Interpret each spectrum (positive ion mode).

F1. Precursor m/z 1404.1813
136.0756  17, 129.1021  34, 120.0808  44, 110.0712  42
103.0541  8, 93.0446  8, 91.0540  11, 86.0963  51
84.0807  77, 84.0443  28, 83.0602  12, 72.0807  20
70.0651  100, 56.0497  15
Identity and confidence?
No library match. No formula scored well. Fragments with one fitting formula: 136.0756 C8H10NO+, 129.1021 C6H13N2O+, 120.0808 C8H10N+, 110.0712 C5H8N3+, 103.0541 C8H7+, 93.0446 C5H5N2+, 91.0540 C7H7+, 86.0963 C5H12N+, 84.0807 C5H10N+, 84.0443 C4H6NO+, 83.0602 C4H7N2+, 72.0807 C4H10N+, 70.0651 C4H8N+, 56.0497 C3H6N+. Commonly read as 136.0756 (tyrosine immonium), 120.0808 (phenylalanine immonium), 110.0712 (histidine immonium), though other structures fit. RT = 359 s

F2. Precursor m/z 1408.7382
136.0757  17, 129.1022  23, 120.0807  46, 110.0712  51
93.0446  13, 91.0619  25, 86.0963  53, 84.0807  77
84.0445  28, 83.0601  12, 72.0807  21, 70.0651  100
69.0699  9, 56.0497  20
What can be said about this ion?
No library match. No formula scored well. Fragments with one fitting formula: 136.0757 C8H10NO+, 129.1022 C6H13N2O+, 120.0807 C8H10N+, 110.0712 C5H8N3+, 93.0446 C5H5N2+, 86.0963 C5H12N+, 84.0807 C5H10N+, 84.0445 C4H6NO+, 83.0601 C4H7N2+, 72.0807 C4H10N+, 70.0651 C4H8N+, 69.0699 C5H9+, 56.0497 C3H6N+. Commonly read as 136.0757 (tyrosine immonium), 120.0807 (phenylalanine immonium), 110.0712 (histidine immonium), though other structures fit. RT = 359 s

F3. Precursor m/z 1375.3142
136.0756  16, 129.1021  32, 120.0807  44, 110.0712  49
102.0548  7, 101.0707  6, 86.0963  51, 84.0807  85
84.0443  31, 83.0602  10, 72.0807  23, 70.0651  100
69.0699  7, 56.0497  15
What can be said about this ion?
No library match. No formula scored well. Fragments with one fitting formula: 136.0756 C8H10NO+, 129.1021 C6H13N2O+, 120.0807 C8H10N+, 110.0712 C5H8N3+, 102.0548 C4H8NO2+, 101.0707 C4H9N2O+, 86.0963 C5H12N+, 84.0807 C5H10N+, 84.0443 C4H6NO+, 83.0602 C4H7N2+, 72.0807 C4H10N+, 70.0651 C4H8N+, 69.0699 C5H9+, 56.0497 C3H6N+. Commonly read as 136.0756 (tyrosine immonium), 120.0807 (phenylalanine immonium), 110.0712 (histidine immonium), though other structures fit. RT = 359 s

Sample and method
Source: Mus musculus
Acquired on: Q Exactive
Extract: 70% methanol
Material: blood serum
Genotype: wild type
Title: BAAT knockout mouse metabolome
Tags: Mouse, bile acid, BAAT
